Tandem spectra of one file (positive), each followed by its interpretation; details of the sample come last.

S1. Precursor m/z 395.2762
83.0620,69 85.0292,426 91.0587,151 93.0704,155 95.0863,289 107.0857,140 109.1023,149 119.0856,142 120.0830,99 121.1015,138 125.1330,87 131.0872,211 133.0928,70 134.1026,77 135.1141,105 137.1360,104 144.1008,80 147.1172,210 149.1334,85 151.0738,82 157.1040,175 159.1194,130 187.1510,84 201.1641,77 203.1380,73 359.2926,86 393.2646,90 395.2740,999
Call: By mass alone: 147.1172 C11H15+, 125.1330 C9H17+, 121.1015 C9H13+, 119.0856 C9H11+, 107.0857 C8H11+, 95.0863 C7H11+, 93.0704 C7H9+, 85.0292 C4H5O2+. RT = 7.2 min

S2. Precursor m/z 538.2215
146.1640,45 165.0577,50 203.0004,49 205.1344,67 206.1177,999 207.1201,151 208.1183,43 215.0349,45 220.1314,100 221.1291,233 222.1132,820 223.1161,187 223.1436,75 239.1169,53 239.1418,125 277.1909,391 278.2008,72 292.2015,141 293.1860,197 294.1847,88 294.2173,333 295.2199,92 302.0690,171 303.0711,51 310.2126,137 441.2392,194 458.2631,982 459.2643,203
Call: C25H36N3O8S+; most likely C25H35N3O8S as [M+H]+. No structure assigned. RT = 3.3 min.
Annotated peaks: m/z 458.2631 C25H36N3O5+ (SO3 lost); m/z 441.2392 C25H33N2O5+ (H3NO3S lost); m/z 310.2126 C16H28N3O3+; m/z 302.0690 C12H16NO6S+; m/z 294.2173 C16H28N3O2+; m/z 293.1860 C16H25N2O3+; m/z 292.2015 C16H26N3O2+; m/z 277.1909 C16H25N2O2+; m/z 239.1169 C15H15N2O+; m/z 223.1436 C12H19N2O2+; m/z 222.1132 C12H16NO3+; m/z 221.1291 C12H17N2O2+; m/z 215.0349 C12H7O4+; m/z 208.1183 C8H18NO5+; m/z 206.1177 C12H16NO2+; m/z 205.1344 C12H17N2O+; m/z 203.0004 C7H7O5S+; m/z 165.0577 C6H13O3S+; m/z 146.1640 C7H20N3+

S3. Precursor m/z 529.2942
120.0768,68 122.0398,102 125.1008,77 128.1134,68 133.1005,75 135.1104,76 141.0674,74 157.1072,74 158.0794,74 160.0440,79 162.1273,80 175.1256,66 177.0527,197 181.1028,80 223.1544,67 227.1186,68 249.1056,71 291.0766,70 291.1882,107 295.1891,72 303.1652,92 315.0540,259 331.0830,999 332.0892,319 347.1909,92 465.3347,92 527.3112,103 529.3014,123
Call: By mass alone: 162.1273 C11H16N+, 133.1005 C10H13+. RT = 4.9 min

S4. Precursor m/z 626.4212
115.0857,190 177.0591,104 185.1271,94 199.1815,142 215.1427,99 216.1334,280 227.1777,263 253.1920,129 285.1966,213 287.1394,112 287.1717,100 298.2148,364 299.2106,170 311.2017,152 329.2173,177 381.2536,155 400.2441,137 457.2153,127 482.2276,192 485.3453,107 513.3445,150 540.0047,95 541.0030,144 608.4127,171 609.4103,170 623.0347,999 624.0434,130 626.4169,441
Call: Losses from the precursor: H2O to 608.4127. By mass alone: 115.0857 C5H11N2O+. RT = 4.5 min

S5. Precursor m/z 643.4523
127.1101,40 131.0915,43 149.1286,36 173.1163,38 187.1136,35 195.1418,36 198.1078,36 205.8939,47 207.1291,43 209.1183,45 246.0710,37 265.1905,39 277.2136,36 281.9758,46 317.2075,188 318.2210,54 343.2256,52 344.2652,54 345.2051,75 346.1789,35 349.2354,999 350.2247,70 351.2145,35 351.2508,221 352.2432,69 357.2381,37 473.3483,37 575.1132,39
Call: Ranked ion formulas (unconfirmed): C34H63N2O9+ (score 0.14, explains 82%). RT = 7.0 min

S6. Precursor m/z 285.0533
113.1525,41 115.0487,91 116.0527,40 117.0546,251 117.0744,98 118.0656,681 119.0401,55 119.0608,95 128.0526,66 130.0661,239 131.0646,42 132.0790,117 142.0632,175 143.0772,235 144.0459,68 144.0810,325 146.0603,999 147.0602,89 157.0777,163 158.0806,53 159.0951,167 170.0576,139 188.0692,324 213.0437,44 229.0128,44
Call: [M+H]+ of C11H12N2O5S; best candidate, uncertain: 3-(1H-indol-3-yl)-2-(sulfoamino)propanoic acid, O=C(O)C(Cc1c[nH]c2ccccc12)NS(=O)(=O)O. RT = 1.5 min.
Annotated peaks: m/z 188.0692 C11H10NO2+ (H3NO3S lost); m/z 170.0576 C8H10O4+•; m/z 146.0603 C9H8NO+; m/z 144.0810 C10H10N+; m/z 128.0526 C6H10NS+; m/z 119.0608 C7H7N2+; m/z 118.0656 C8H8N+; m/z 117.0546 C5H9O3+
Structure candidates for C11H12N2O5S [M+H]+, most likely first: 3-(1H-indol-3-yl)-2-(sulfoamino)propanoic acid, O=C(O)C(Cc1c[nH]c2ccccc12)NS(=O)(=O)O, p=0.67; sulfo (2S)-2-amino-3-(1H-indol-3-yl)propanoate, NC(Cc1c[nH]c2ccccc12)C(=O)OS(=O)(=O)O, p=0.04; sulfino 2-amino-3-(1H-indol-3-yl)propaneperoxoate, NC(Cc1c[nH]c2ccccc12)C(=O)OOS(=O)O, p=0.03; none of these, p=0.26

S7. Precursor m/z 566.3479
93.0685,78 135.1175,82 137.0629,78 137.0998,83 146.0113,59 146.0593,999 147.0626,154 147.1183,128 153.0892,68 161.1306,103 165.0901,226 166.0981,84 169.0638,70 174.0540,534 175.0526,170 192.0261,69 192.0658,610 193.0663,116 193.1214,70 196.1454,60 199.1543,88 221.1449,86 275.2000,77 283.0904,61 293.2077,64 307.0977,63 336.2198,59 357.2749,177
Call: Tentative composition C34H48NO6+. RT = 7.0 min.
Annotated peaks: m/z 307.0977 C19H15O4+; m/z 275.2000 C18H27O2+; m/z 193.1214 C12H17O2+; m/z 192.0658 C10H10NO3+; m/z 174.0540 C10H8NO2+; m/z 169.0638 C12H9O+; m/z 165.0901 C10H13O2+; m/z 146.0593 C9H8NO+; m/z 135.1175 C10H15+

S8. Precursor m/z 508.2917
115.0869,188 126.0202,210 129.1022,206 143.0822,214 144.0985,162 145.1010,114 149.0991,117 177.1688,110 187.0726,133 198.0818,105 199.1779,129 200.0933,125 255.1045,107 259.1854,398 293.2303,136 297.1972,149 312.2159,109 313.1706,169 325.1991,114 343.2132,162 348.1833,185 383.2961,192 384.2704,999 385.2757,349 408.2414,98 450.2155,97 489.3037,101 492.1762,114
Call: By mass alone: 145.1010 C11H13+, 115.0869 C5H11N2O+. RT = 4.4 min

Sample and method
Source: Mus musculus
Acquired on: maXis
Preparation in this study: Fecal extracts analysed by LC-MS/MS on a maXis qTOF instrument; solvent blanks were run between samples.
Sample metadata: material: feces; time: before antibiotics; method: maXis qTOF, LC-MS/MS; treatment: antibiotics (ampicillin, vancomycin, neomycin, metronidazole) and bile acid gavage
Title: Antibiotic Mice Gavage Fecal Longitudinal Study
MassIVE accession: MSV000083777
